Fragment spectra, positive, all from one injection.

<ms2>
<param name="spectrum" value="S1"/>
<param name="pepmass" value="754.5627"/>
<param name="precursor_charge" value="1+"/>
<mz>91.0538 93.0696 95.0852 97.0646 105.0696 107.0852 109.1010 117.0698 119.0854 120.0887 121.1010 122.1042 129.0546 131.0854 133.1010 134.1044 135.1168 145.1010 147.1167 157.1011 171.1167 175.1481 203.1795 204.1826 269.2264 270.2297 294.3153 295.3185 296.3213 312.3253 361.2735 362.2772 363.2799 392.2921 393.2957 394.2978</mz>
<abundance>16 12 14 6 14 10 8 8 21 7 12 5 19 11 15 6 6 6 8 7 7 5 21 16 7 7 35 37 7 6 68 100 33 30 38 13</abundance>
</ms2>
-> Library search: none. No formula scored well. Low-mass fragments fit 171.1167 C13H15+, 157.1011 C12H13+, 147.1167 C11H15+, 145.1010 C11H13+, 135.1168 C10H15+, 133.1010 C10H13+, 131.0854 C10H11+, 129.0546 C6H9O3+, 121.1010 C9H13+, 119.0854 C9H11+, 117.0698 C9H9+, 109.1010 C8H13+, 107.0852 C8H11+, 105.0696 C8H9+, 97.0646 C6H9O+, 95.0852 C7H11+, 93.0696 C7H9+, 91.0538 C7H7+. Often a marker: 91.0538 (benzyl or tropylium); isomers are possible. RT = 21.7 min

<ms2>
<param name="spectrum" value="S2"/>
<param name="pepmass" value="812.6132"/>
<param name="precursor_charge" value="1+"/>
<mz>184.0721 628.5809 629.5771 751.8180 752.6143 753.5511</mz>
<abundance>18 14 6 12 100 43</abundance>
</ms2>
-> The ion is C46H87NO8P+. This scan alone may not settle the call. RT = 21.8 min

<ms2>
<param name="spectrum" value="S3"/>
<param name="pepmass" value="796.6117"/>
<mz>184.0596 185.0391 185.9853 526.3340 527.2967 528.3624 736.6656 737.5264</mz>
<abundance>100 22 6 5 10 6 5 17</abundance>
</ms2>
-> A weak lead: PC O-38:5, C46H84NO7P, [M+H]+. The selected precursor is its M+2 isotope peak. Estimated probability 0.53. RT = 21.3 min

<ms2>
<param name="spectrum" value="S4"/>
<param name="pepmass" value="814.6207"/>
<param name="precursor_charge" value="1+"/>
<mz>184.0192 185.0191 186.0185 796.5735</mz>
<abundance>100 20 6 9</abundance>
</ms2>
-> Tentative composition C46H87NO8P+. The selected precursor is its M+2 isotope peak. RT = 21.7 min

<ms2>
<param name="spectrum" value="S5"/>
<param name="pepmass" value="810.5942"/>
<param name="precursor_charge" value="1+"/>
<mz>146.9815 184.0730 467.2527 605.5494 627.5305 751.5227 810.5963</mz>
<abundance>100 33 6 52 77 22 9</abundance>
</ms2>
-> The ion is C44H86NNaO8P+. This scan alone may not settle the call. Estimated probability 0.92. RT = 21.9 min.
Peak assignments: 146.9815 C2H5NaO4P+ | 467.2527 C23H41NaO6P+ | 627.5305 C39H72NaO4+ | 751.5227 C41H77NaO8P+ | 810.5963 C44H86NNaO8P+ precursor

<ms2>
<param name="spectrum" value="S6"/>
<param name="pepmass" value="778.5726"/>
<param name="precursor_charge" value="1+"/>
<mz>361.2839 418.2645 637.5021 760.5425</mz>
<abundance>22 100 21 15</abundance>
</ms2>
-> Likely the lipid PE 40:4 (C45H82NO8P, [M+H-H2O]+). Estimated probability 0.75. RT = 21.7 min

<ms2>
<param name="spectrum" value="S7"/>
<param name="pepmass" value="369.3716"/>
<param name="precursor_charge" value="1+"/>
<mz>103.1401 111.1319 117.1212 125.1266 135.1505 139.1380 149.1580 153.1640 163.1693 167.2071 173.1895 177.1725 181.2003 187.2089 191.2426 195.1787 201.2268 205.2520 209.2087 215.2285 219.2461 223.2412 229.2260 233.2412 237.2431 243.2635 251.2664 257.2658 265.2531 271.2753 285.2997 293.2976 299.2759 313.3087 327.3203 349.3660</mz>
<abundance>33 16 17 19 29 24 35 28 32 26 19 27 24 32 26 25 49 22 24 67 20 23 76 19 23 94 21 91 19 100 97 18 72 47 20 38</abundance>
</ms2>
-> Tentative composition C24H49O2+. Some main peaks are unassigned, so the spectrum may be mixed. RT = 21.5 min

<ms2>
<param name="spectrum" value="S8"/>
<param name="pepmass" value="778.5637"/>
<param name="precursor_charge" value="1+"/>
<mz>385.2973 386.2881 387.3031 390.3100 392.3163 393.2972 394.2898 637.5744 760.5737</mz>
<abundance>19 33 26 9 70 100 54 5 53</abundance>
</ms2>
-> Tentative composition C45H79NO7P+. The selected precursor is its M+2 isotope peak. RT = 21.3 min

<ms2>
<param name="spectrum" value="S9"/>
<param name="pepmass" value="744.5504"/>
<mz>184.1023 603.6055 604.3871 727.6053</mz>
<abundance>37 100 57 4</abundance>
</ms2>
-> Tentative composition C41H79NO8P+. This scan alone may not settle the call. Some main peaks are unassigned, so the spectrum may be mixed. RT = 21.1 min

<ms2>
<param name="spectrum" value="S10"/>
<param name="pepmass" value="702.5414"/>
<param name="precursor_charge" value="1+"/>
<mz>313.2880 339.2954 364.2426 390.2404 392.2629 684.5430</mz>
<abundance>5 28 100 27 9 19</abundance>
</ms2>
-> Tentative composition C39H77NO7P+. RT = 21.6 min

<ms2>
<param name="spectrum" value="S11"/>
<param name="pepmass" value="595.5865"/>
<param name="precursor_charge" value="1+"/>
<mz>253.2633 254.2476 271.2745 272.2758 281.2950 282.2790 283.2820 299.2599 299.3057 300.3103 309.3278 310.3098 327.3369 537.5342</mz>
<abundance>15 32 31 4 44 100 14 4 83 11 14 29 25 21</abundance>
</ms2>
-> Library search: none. Candidate ion formulas, none certain: C36H75N4O2+, score 0.33. RT = 21.2 min

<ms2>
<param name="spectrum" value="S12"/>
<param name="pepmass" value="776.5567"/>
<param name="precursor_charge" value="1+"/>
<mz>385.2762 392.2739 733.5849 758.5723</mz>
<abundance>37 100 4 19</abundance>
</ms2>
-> Tentative composition C45H79NO7P+. This scan alone may not settle the call. RT = 21.5 min

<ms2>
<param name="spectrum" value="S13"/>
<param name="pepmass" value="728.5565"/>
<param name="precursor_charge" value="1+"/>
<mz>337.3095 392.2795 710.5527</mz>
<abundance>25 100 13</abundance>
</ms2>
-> Tentative composition C41H79NO7P+. Likely class: Glycerophospholipids. Estimated probability 0.73. RT = 21.9 min.
Peak assignments: 337.3095 C22H41O2+ | 392.2795 C23H38NO4+

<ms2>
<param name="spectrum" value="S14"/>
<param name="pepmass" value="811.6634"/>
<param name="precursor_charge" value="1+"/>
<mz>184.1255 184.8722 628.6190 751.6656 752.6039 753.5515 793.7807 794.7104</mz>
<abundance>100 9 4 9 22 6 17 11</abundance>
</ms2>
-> C47H92N2O6P+; most likely C47H91N2O6P as [M+H]+. No structure assigned. This scan alone may not settle the call. Estimated probability 0.74. RT = 21.9 min

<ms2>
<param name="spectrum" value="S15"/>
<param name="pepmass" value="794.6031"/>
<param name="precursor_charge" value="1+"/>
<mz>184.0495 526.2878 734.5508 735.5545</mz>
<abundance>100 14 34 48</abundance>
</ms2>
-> Likely the lipid PC O-38:5 (C46H84NO7P, [M+H]+). This scan alone may not settle the call. Estimated probability 0.86. RT = 21.4 min.
Peak assignments: 735.5545 C43H78NO6P+•

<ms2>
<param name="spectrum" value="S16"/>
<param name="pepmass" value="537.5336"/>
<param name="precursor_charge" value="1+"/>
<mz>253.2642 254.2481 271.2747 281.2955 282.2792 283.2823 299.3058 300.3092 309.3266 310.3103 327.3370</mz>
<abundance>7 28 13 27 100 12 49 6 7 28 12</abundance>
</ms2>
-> Tentatively N-[2-(hexadecanoylamino)ethyl]hexadecanamide, CCCCCCCCCCCCCCCC(=O)NCCNC(=O)CCCCCCCCCCCCCCC or a related isomer (C34H68N2O2, [M+H]+). Likely class: Fatty Acyls. Estimated probability 0.56. RT = 21.2 min.
Ranked candidates for C34H68N2O2 [M+H]+: N-[2-(hexadecanoylamino)ethyl]hexadecanamide, CCCCCCCCCCCCCCCC(=O)NCCNC(=O)CCCCCCCCCCCCCCC 0.56 | CCCCCCCCCCCCCCCCCC(=O)NCCNC(=O)CCCCCCCCCCCCC (in silico) 0.04 | none of these 0.40
Peak assignments: 253.2642 C16H33N2+ | 254.2481 C16H32NO+ | 271.2747 C16H35N2O+ | 281.2955 C18H37N2+ | 282.2792 C18H36NO+ | 299.3058 C18H39N2O+ | 309.3266 C20H41N2+ | 310.3103 C20H40NO+ | 327.3370 C20H43N2O+

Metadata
Organism: Homo sapiens
Material: plasma
Extract: modified Folch chloroform/methanol
Method: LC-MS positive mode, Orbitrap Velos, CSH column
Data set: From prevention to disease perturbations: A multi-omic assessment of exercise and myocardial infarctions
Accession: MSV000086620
